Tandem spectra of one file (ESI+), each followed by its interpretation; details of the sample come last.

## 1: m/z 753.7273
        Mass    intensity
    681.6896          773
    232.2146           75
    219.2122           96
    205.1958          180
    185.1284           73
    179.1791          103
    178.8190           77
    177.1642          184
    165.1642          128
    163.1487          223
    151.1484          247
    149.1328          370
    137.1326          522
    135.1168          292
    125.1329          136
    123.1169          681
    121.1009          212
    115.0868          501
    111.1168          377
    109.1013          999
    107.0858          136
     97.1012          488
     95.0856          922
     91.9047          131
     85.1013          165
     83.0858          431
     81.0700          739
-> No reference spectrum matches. No formula scored well. Small ions: 165.1642 C12H21+, 163.1487 C12H19+, 151.1484 C11H19+, 149.1328 C11H17+, 137.1326 C10H17+, 135.1168 C10H15+, 125.1329 C9H17+, 123.1169 C9H15+, 121.1009 C9H13+, 115.0868 C5H11N2O+, 111.1168 C8H15+, 109.1013 C8H13+, 107.0858 C8H11+, 97.1012 C7H13+, 95.0856 C7H11+, 85.1013 C6H13+, 83.0858 C6H11+, 81.0700 C6H9+. It comes off at 695 s.

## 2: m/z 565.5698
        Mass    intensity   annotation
    565.5773          127
    327.3373          213 C20H43N2O+
    310.3108          956  C20H40NO+
    309.3268          289  C20H41N2+
    299.3060          229 C18H39N2O+
    282.2795          999  C18H36NO+
    281.2956          280  C18H37N2+
-> Likely N-[2-(hexadecanoylamino)ethyl]octadecanamide, CCCCCCCCCCCCCCCCCC(=O)NCCNC(=O)CCCCCCCCCCCCCCC or a close isomer (C36H72N2O2, [M+H]+). Likely class: Fatty Acyls. Confidence 0.73. It comes off at 674 s.
Candidates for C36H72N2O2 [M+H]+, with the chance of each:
- 73% N-[2-(hexadecanoylamino)ethyl]octadecanamide, CCCCCCCCCCCCCCCCCC(=O)NCCNC(=O)CCCCCCCCCCCCCCC
- 27% other

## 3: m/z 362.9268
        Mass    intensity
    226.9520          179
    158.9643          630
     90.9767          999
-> Likely salt cluster ion: C5H5O10Na6+. Confidence 0.94. It comes off at 676 s.

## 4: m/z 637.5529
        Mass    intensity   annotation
    369.3122           50 C21H41N2O3+
    365.3179          126 C22H41N2O2+
    351.3011          257 C21H39N2O2+
    337.2847          117 C20H37N2O2+
    333.2906           28
    163.9267           21
    141.0659           53  C6H9N2O2+
    115.0867          999  C5H11N2O+
    109.1011           27
     91.9055           29
     90.9565           21
-> Tentatively CCCCCCCCC=CCCCCCCCCCC(=O)OC(CCCCCC)CCCCCC(=O)NC(CCCN)C(=O)O or a related isomer (C38H72N2O5, [M+H]+). Confidence 0.51. It comes off at 688 s.

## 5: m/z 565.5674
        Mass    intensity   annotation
    565.5625          134 C36H73N2O2+ precursor
    327.3372          223 C20H43N2O+
    310.3107          999  C20H40NO+
    309.3268          306  C20H41N2+
    299.3058          187 C18H39N2O+
    282.2794          943  C18H36NO+
    281.2954          307  C18H37N2+
-> Likely N-[2-(hexadecanoylamino)ethyl]octadecanamide, CCCCCCCCCCCCCCCCCC(=O)NCCNC(=O)CCCCCCCCCCCCCCC or a close isomer (C36H72N2O2, [M+H]+). Confidence 0.73. It comes off at 673 s.
Candidates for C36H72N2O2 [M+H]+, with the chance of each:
- 73% N-[2-(hexadecanoylamino)ethyl]octadecanamide, CCCCCCCCCCCCCCCCCC(=O)NCCNC(=O)CCCCCCCCCCCCCCC
- 27% other

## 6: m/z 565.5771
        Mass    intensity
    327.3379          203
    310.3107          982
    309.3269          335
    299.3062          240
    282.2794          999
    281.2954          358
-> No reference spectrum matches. Formula candidates: C35H73N4O+ 0.31. It comes off at 681 s.

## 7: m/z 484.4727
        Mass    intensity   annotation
    466.4622          999 C30H60NO2+ loss of H2O
    448.4514          142 C30H58NO+ loss of 2 H2O
    424.4515          183 C28H58NO+ loss of C2H4O2
    406.4413          337 C28H56N+ loss of C2H6O3
    394.4394           34
    123.1171           29
    109.1013           60     C8H13+
    102.0554           23
     97.1013           35
     95.0856          125     C7H11+
     83.0857           41     C6H11+
     81.0701           93      C6H9+
-> A weak lead: Cer 30:0;O2, C30H61NO3, [M+H]+. Confidence 0.68. It comes off at 681 s.

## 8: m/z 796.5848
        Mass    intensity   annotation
    599.5043          309  C39H67O4+
    498.3125          356 C27H47O6P+•
    497.3076          204
    496.2901          100
    339.2896          883  C21H39O3+
    337.2755          526
    335.2579          999  C21H35O3+
    313.2746          614  C19H37O3+
    261.2220          273   C18H29O+
    247.2447           96
    243.2107           92    C18H27+
    173.1328          115    C13H17+
    163.1485          197    C12H19+
    149.1326          164    C11H17+
    135.1169          187    C10H15+
    131.0861          125    C10H11+
    123.1170          244     C9H15+
    121.1014          255     C9H13+
    109.1014          319     C8H13+
    107.0861          109     C8H11+
     97.1012           95     C7H13+
     97.0287           97    C5H5O2+
     95.0856          475     C7H11+
     93.0702          244      C7H9+
     91.9059          125
     85.0287          116    C4H5O2+
     83.0857          253     C6H11+
     81.0702          450      C6H9+
-> Best ion formula, uncertain: C45H83NO8P+. Likely class: Glycerophospholipids. Confidence 0.83. It comes off at 645 s.

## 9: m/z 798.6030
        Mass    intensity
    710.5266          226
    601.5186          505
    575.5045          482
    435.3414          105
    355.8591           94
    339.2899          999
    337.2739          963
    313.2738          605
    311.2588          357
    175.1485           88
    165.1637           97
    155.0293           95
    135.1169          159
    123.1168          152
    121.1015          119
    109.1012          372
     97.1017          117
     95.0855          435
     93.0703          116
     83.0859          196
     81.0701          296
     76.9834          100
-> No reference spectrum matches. No formula scored well. Small ions: 165.1637 C12H21+, 135.1169 C10H15+, 123.1168 C9H15+, 121.1015 C9H13+, 109.1012 C8H13+, 97.1017 C7H13+, 95.0855 C7H11+, 93.0703 C7H9+, 83.0859 C6H11+, 81.0701 C6H9+. It comes off at 668 s.

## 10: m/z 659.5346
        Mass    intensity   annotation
    659.5338          999 C38H72N2NaO5+ precursor
    627.8425           22
    589.4587           18
    536.9074           21
    489.3010           21
    401.3143           94 C23H42N2NaO2+
    391.2927          104 C21H40N2NaO3+
    387.2974          108 C22H40N2NaO2+
    360.7076           21
    359.2661          182 C20H36N2NaO2+
    228.2032           33
    164.2060           22
-> Ion C38H72N2NaO5+, likely [M+Na]+ of C38H72N2O5; structure open. This ion alone may not settle the call. Confidence 0.83. It comes off at 675 s.

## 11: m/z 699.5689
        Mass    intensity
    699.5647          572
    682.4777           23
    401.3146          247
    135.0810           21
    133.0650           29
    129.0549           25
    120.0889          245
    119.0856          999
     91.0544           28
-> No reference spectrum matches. Formula candidates: C43H75N2O5+ 0.13. Small ions: 119.0856 C9H11+. It comes off at 641 s.

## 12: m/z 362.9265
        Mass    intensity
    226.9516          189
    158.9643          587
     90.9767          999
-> Likely inorganic or metal-containing ion. Confidence 0.80. It comes off at 681 s.

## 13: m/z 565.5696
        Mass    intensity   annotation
    565.5757           85
    327.3370          205 C20H43N2O+
    310.3482           27
    310.3108          988  C20H40NO+
    309.3268          300  C20H41N2+
    299.3060          258 C18H39N2O+
    282.2795          999  C18H36NO+
    281.2955          315  C18H37N2+
-> Likely N-[2-(hexadecanoylamino)ethyl]octadecanamide, CCCCCCCCCCCCCCCCCC(=O)NCCNC(=O)CCCCCCCCCCCCCCC or a close isomer (C36H72N2O2, [M+H]+). Confidence 0.73. It comes off at 685 s.
Candidates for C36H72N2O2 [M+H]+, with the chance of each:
- 73% N-[2-(hexadecanoylamino)ethyl]octadecanamide, CCCCCCCCCCCCCCCCCC(=O)NCCNC(=O)CCCCCCCCCCCCCCC
- 27% other

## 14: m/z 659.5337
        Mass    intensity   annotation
    659.5339          999 C38H72N2NaO5+ precursor
    387.2986          176 C22H40N2NaO2+
    373.2827          302 C21H38N2NaO2+
    359.2675          164 C20H36N2NaO2+
    319.8824            7
    163.0479            6
     91.9030           12
-> Ion C38H72N2NaO5+, likely [M+Na]+ of C38H72N2O5; structure open. This ion alone may not settle the call. Confidence 0.83. It comes off at 686 s.

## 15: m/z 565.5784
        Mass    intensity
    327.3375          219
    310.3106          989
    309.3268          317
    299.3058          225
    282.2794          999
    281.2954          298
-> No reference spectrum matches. Formula candidates: C35H73N4O+ 0.59. The first would be C35H72N4O as [M+H]+. Under C35H73N4O+: assigned ions: 327.3375 C20H43N2O+, 310.3106 C20H40NO+, 309.3268 C20H41N2+, 299.3058 C18H39N2O+, 282.2794 C18H36NO+, 281.2954 C18H37N2+. It comes off at 679 s.

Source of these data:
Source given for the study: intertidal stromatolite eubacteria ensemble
MS platform: Q Exactive
Preparation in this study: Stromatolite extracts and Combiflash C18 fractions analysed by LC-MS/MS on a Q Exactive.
Setting: intertidal pool
Data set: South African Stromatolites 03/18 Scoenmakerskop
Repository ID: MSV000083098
